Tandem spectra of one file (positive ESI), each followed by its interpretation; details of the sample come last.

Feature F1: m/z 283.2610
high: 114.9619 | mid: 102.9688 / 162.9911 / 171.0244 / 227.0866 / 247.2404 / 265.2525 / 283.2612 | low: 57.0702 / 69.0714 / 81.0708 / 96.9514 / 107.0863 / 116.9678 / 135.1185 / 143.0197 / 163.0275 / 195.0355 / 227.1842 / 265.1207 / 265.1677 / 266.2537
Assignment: Neutral losses: H2O to 265.2525, 2 H2O to 247.2404. Ion formula C18H35O2+; adduct and structure open. Some main peaks are unassigned, so the spectrum may be mixed. RT = 192 s

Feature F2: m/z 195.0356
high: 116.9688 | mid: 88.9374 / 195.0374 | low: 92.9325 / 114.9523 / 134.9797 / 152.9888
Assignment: Likely inorganic or metal-containing ion. (p = 0.80). RT = 194 s

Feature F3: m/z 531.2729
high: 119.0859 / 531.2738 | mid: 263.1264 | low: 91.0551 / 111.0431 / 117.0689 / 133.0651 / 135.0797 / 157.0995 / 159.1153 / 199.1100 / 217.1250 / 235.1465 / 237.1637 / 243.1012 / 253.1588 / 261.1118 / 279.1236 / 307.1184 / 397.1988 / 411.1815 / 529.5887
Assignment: Tentative composition C33H39O6+. This ion alone may not settle the call. (p = 0.76). RT = 187 s

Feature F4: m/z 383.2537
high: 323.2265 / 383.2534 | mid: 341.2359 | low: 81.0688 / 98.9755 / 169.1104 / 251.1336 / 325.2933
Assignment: Ion formula C20H40KO4+; adduct and structure open. This ion alone may not settle the call. RT = 197 s

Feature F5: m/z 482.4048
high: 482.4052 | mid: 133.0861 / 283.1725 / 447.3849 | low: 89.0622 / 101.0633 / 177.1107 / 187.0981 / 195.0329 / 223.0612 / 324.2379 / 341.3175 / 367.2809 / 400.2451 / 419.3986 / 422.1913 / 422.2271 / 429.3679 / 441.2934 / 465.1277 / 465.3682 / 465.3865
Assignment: Tentative composition C25H56NO7+. A better scan would help confirm this. RT = 200 s

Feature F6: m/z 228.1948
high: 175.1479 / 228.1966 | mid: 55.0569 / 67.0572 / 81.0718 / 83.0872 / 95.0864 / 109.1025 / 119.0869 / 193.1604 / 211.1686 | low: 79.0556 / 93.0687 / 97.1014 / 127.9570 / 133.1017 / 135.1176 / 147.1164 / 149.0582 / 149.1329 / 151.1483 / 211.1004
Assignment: Neutral losses: NH3 to 211.1686. Ion formula C13H26NO2+; adduct and structure open. Class: Fatty Acyls. A better scan would help confirm this. (p = 0.98). RT = 192 s

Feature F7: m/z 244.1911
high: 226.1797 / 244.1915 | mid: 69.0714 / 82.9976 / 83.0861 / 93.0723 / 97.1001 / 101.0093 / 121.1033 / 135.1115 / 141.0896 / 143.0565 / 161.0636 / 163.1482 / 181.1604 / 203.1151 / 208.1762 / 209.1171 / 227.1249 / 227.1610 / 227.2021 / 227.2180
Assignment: Ion formula C13H26NO3+; adduct and structure open. A better scan would help confirm this. RT = 204 s

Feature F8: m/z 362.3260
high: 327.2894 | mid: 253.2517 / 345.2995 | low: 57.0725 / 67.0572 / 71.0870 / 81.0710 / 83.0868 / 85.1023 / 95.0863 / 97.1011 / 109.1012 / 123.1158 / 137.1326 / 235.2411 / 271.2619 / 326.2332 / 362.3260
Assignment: Neutral losses: NH3 to 345.2995, H2O + NH3 to 327.2894. Probably MG 17:0, C20H40O4, as [M+NH4]+. (p = 0.83). RT = 194 s

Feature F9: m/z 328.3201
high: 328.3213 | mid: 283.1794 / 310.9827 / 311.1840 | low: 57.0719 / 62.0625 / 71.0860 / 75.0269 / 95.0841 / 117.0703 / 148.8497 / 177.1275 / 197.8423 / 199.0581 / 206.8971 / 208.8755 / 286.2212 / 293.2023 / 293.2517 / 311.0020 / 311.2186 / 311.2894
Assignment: Tentative composition C20H42NO2+. RT = 202 s

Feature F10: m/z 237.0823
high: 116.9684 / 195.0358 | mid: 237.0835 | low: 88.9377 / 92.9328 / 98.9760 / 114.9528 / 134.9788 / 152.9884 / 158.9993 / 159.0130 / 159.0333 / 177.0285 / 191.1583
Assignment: Reads as calcium adduct ion (CaC8H21O3S+). (p = 0.93). RT = 201 s

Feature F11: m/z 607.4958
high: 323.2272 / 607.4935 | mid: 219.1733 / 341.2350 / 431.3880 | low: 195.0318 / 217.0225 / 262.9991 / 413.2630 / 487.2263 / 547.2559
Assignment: Tentative composition C37H67O6+. A better scan would help confirm this. RT = 198 s

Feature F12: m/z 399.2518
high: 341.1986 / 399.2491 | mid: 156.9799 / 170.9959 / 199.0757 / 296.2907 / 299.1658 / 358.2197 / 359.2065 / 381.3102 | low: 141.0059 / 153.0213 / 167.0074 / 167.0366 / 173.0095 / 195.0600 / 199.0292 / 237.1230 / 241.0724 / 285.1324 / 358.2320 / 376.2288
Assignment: Tentative composition C18H40O7P+. A better scan would help confirm this. Some main peaks are unassigned, so the spectrum may be mixed. RT = 197 s

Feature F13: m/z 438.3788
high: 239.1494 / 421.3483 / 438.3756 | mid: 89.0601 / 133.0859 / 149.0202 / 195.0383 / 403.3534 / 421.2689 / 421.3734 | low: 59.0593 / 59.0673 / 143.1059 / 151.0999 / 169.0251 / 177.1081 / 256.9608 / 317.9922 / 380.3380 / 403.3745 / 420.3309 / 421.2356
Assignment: Small ions: 89.0601 C4H9O2+, 59.0593 C2H7N2+. Commonly read as 89.0601 (polyethylene glycol unit), though other structures fit. Formula: undetermined. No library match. RT = 189 s

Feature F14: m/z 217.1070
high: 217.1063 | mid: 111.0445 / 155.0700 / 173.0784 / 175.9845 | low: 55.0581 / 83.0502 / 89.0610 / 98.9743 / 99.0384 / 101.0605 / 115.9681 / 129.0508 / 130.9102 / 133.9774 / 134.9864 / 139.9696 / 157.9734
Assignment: Tentatively Lactone G (AA-DEG), O=C1CCCCC(=O)OCCOCCO1 (C10H16O5, [M+H]+). RT = 199 s

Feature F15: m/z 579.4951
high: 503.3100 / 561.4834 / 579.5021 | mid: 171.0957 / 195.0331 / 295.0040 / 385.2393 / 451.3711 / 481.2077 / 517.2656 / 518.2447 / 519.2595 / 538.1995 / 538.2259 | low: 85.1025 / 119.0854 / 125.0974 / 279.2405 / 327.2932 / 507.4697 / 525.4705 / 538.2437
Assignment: Tentative composition C36H67O5+. RT = 195 s

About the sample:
Species: Homo sapiens
Clinical group: no significant arthralgia, stayed on therapy
Method: positive mode
Treatment: before aromatase inhibitor therapy
Material: serum
Time: baseline
Project: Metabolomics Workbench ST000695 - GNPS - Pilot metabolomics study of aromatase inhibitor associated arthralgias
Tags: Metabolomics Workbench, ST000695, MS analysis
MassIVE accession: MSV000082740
